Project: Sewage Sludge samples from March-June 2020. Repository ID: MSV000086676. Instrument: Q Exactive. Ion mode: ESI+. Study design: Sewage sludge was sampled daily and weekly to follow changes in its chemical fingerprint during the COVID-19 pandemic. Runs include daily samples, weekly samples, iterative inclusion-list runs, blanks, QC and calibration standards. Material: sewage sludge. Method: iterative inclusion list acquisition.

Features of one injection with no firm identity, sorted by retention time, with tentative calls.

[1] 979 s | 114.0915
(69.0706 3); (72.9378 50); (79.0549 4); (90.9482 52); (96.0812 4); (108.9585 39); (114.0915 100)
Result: Best ion formula, uncertain: C6H12NO+. Much of the strong signal is not assigned to this ion.

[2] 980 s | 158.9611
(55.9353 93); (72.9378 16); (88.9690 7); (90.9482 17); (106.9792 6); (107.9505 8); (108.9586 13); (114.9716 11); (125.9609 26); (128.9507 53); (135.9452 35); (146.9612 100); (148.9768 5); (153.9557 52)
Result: Likely inorganic or metal-containing ion. Confidence 0.80.

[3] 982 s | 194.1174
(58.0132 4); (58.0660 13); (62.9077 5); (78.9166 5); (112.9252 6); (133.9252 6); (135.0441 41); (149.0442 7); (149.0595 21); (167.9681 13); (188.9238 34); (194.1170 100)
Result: Composition C11H16NO2+; not identified further.

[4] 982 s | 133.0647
(59.9584 2); (88.0220 7); (91.0549 5) C7H7+; (105.0702 21) C8H9+; (110.8920 3); (133.0647 100) C9H9O+ (precursor)
Result: Composition C9H9O+; not identified further. Confidence 0.97.
Ranked candidates: Hydrocinnamic acid, O=C(O)CCc1ccccc1 as [M+H-H2O]+, p=0.30 | bicyclo[3.2.2]nona-1(7),5,8-trien-2-one, O=C1CCc2ccc1cc2 as [M+H]+, p=0.07 | bicyclo[3.3.1]nona-1(9),5,7-trien-3-one, O=C1Cc2cccc(c2)C1 as [M+H]+, p=0.03 | none of these, p=0.60

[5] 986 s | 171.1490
(67.0548 8) C5H7+; (69.0706 27) C5H9+; (69.0739 6); (72.0453 34) C3H6NO+; (83.0861 19) C6H11+; (89.0715 61) C3H9N2O+; (104.9914 6); (106.9657 5); (107.0856 6) C8H11+; (135.1173 9); (153.1274 12); (171.1487 100) C9H19N2O+ (precursor)
Result: Tentatively 3-Cyclohexyl-1,1-dimethylurea, CN(C)C(=O)NC1CCCCC1 (C9H18N2O, [M+H]+). Confidence 0.59.
Ranked candidates for C9H18N2O [M+H]+: 3-Cyclohexyl-1,1-dimethylurea, CN(C)C(=O)NC1CCCCC1, p=0.59 | none of these, p=0.41

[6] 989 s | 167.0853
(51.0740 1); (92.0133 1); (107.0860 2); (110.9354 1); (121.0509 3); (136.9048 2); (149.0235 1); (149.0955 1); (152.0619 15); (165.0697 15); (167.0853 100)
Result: Composition C13H11+; not identified further.

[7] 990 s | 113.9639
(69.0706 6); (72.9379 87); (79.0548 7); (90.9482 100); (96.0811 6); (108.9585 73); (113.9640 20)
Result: Probably not a sample metabolite as such: iron adduct ion, FeC2H4NO+. Confidence 0.97.

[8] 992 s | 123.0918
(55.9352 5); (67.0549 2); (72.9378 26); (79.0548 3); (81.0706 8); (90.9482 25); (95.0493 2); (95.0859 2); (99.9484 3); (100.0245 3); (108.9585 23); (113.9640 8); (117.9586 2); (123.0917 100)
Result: Best ion formula, uncertain: C7H11N2+. This spectrum alone may not be enough to confirm it.

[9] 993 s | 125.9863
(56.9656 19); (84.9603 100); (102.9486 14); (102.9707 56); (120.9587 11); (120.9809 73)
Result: Likely inorganic or metal-containing ion. Confidence 0.80.

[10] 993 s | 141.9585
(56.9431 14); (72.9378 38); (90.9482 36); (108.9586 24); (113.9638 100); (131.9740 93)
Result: Likely inorganic or metal-containing ion. Confidence 0.80.

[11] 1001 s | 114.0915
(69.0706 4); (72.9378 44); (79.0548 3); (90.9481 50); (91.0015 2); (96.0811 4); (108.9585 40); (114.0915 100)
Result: Best ion formula, uncertain: C6H12NO+. Much of the strong signal is not assigned to this ion.

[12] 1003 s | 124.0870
(54.0347 2) C3H4N+; (55.9353 3); (71.0609 2) C3H7N2+; (72.9378 2); (83.0611 5) C4H7N2+; (108.9584 2); (124.0869 100) C6H10N3+ (precursor)
Result: Best ion formula, uncertain: C6H10N3+. Confidence 0.62.

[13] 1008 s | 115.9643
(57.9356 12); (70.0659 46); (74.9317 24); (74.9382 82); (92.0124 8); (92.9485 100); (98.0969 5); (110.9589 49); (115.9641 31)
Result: Likely inorganic or metal-containing ion. Confidence 0.80.

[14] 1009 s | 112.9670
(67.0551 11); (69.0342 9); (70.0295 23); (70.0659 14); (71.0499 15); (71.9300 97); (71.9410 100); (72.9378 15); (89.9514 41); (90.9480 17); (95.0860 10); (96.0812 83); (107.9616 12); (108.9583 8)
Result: Likely inorganic or metal-containing ion. Confidence 0.80.

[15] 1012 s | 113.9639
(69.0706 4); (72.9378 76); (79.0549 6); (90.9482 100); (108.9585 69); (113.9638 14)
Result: Probably not a sample metabolite as such: iron adduct ion, FeC2H4NO+. Confidence 0.97.

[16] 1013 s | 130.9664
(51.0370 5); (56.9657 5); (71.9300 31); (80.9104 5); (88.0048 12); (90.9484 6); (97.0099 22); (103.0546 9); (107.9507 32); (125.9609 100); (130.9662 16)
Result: Likely inorganic or metal-containing ion. Confidence 0.80.

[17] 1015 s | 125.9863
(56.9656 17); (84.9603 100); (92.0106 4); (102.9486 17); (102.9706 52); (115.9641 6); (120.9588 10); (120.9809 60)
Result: Likely inorganic or metal-containing ion. Confidence 0.80.

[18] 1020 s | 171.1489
(55.0551 9) C4H7+; (57.0707 6) C4H9+; (69.0705 16) C5H9+; (72.0451 46) C3H6NO+; (83.0860 11) C6H11+; (89.0714 70) C3H9N2O+; (95.0862 8) C7H11+; (97.0649 6) C6H9O+; (117.9929 8); (135.1166 18); (153.1268 12); (171.1490 100) C9H19N2O+ (precursor)
Result: Tentatively 3-Cyclohexyl-1,1-dimethylurea, CN(C)C(=O)NC1CCCCC1 (C9H18N2O, [M+H]+). Confidence 0.60.
Ranked candidates for C9H18N2O [M+H]+: 3-Cyclohexyl-1,1-dimethylurea, CN(C)C(=O)NC1CCCCC1, p=0.60 | none of these, p=0.40

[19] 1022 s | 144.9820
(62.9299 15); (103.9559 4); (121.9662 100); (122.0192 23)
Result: Likely inorganic or metal-containing ion. Confidence 0.80.

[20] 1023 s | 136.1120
(91.0546 13) C7H7+; (92.0132 6); (136.1119 100) C9H14N+ (precursor)
Result: Composition C9H14N+; not identified further. A better scan would help confirm this. Confidence 0.95.

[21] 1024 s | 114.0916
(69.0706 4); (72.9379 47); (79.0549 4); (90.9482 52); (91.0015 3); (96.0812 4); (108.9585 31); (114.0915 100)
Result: Best ion formula, uncertain: C6H12NO+. Much of the strong signal is not assigned to this ion.

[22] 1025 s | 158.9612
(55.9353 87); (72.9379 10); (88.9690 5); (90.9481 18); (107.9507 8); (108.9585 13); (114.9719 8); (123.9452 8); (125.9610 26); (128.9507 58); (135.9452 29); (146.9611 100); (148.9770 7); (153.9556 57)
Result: Likely inorganic or metal-containing ion. Confidence 0.80.

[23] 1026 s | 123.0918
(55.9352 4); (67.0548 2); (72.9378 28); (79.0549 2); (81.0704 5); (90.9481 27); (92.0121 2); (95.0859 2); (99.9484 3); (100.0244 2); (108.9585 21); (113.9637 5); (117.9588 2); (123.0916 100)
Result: Best ion formula, uncertain: C7H11N2+. This spectrum alone may not be enough to confirm it.

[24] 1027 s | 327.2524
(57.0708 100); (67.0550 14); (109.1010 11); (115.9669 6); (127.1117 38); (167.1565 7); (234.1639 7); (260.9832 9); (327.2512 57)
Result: Fragments with one fitting formula: 127.1117 C8H15O+, 109.1010 C8H13+. Formula: undetermined. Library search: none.

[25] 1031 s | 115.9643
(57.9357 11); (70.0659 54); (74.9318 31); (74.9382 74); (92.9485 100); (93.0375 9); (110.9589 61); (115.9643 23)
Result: Likely inorganic or metal-containing ion. Confidence 0.80.

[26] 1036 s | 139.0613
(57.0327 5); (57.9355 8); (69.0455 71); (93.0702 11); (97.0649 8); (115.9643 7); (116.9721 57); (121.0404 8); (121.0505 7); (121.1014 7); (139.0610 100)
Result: Fragments with one fitting formula: 97.0649 C6H9O+, 93.0702 C7H9+. Formula: undetermined. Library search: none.

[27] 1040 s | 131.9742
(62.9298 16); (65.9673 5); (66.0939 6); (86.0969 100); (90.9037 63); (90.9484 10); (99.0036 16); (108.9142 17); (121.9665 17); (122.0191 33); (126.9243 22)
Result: Likely inorganic or metal-containing ion. A better scan would help confirm this. Confidence 0.68.

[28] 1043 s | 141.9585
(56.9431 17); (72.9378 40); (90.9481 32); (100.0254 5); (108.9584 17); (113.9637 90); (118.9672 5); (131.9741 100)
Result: Likely inorganic or metal-containing ion. Confidence 0.80.

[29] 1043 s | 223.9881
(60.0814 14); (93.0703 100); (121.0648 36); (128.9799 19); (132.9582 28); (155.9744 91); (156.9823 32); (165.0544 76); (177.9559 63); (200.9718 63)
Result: Likely inorganic or metal-containing ion. A better scan would help confirm this. Confidence 0.78.
